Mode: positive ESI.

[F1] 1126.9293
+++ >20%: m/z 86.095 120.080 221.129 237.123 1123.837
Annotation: Low-mass fragments fit 120.080 C8H10N+, 86.095 C5H12N+. RT 514 s.

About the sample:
Sample origin: Mus musculus
Acquired on: impact II
Preparation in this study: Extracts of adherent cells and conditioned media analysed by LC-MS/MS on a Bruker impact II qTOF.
Strain: RAW264.7
Treatment: unexposed control
Material: cells
Time: 24 h post exposure
Title: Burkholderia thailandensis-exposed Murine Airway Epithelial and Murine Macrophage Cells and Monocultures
